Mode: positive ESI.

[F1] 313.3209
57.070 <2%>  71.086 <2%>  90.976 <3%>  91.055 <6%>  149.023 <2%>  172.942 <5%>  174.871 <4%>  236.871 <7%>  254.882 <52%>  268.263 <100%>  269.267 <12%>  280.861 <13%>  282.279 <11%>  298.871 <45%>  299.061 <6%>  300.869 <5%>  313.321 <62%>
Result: Tentative composition C19H41N2O+. Retention time: 637 s.

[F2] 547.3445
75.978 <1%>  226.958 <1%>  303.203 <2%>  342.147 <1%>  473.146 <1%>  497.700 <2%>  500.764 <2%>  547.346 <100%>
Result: Tentative composition C26H52NaO10+. This ion alone may not settle the call. Retention time: 636 s.

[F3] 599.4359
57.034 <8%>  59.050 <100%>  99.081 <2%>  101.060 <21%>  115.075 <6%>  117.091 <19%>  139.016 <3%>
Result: Tentatively CC(O)COC(C)COC(C)COC(C)COC(C)COCC(C)OCC(C)OCC(C)OCC(C)OCC(C)O or a related isomer (C30H62O11, [M+H]+). Class: Organooxygen compounds. Retention time: 630 s.
Annotated peaks: 57.034 C3H5O+ | 59.050 C3H7O+ | 101.060 C5H9O2+ | 115.075 C6H11O2+ | 117.091 C6H13O2+
Candidates for C30H62O11 [M+H]+, with the chance of each: PPG (10), CC(O)COC(C)COC(C)COC(C)COC(C)COC(C)COC(C)COC(C)COC(C)COC(C)CO 0.30 | CC(O)COC(C)COC(C)COC(C)COC(C)COCC(C)OCC(C)OCC(C)OCC(C)OCC(C)O 0.13 | something else 0.57

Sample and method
Source: Bathymodiolus gladius
Instrument: Q Exactive
Preparation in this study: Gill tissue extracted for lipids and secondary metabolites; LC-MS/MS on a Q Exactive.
Material: gill tissue
Project: Bathymodiolus comp
Keywords: metabolomics
